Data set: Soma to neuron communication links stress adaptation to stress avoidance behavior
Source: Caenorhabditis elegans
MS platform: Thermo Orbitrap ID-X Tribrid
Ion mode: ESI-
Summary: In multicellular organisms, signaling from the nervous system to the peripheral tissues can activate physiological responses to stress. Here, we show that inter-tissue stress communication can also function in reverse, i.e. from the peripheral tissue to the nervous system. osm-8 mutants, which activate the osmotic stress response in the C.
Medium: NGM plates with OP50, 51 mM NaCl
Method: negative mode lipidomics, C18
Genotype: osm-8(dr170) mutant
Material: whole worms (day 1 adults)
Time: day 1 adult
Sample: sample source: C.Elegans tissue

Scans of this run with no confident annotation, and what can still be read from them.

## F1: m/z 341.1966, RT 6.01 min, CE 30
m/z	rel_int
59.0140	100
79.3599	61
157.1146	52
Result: The ion is C18H29O6-. A better scan would help confirm this. The spectrum may be mixed.

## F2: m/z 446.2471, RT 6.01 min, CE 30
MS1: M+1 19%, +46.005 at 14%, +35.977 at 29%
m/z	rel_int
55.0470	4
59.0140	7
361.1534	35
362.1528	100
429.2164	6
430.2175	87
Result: Tentative composition C22H37O9-. What was isolated is the M+1 isotope of that ion.

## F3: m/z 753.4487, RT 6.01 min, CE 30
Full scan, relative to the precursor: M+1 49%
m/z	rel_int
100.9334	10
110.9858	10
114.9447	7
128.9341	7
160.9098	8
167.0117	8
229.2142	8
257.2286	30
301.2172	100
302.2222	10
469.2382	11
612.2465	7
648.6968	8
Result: [M-H]- of C44H67O8P; a weak lead is CCC=CCC=CCC=CCC=CCC=CCCCC(=O)OCC(COP(=O)(O)OC)OC(=O)CCCC=CCC=CCC=CCC=CCC=CCC or something close to it. Likely class: Glycerophospholipids. Confidence 0.60.
Peaks:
- 301.2172: C20H29O2-
- 167.0117: C4H8O5P-
- 110.9858: CH4O4P-
Structure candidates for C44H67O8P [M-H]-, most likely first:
- CCC=CCC=CCC=CCC=CCC=CCCCC(=O)OCC(COP(=O)(O)OC)OC(=O)CCCC=CCC=CCC=CCC=CCC=CCC: 0.60
- not listed: 0.40

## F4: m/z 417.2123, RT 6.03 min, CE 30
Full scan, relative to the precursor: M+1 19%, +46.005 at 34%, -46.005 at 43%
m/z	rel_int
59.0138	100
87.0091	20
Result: The ion is C20H33O9-. Confidence 0.97.
Peaks:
- 87.0091: C3H3O3-
- 59.0138: C2H3O2-

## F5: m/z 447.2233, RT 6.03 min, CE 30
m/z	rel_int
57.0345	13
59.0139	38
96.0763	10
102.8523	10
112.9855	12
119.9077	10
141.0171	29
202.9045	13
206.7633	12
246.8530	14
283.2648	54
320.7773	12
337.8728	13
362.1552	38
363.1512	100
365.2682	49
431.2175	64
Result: Tentative composition C21H35O10-. A better scan would help confirm this. Much of the strong signal is not assigned to this ion. The spectrum may be mixed.

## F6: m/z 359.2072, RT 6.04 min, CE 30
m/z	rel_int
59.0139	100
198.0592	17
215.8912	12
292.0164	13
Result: Tentative composition C18H31O7-. Confidence 0.86. The spectrum may be mixed.
Peaks:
- 59.0139: C2H3O2-

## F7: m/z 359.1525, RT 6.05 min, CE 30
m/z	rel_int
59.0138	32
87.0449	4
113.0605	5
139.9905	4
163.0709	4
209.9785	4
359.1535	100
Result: Tentative composition C17H25O8-. What was isolated is the M+2 isotope of that ion. Confidence 0.83. The spectrum may be mixed.

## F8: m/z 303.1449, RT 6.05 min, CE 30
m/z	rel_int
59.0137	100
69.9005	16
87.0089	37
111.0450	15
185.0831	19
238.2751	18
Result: Tentative composition C14H23O7-. Confidence 0.62. The spectrum may be mixed.
Peaks:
- 111.0450: C6H7O2-
- 87.0089: C3H3O3-
- 59.0137: C2H3O2-
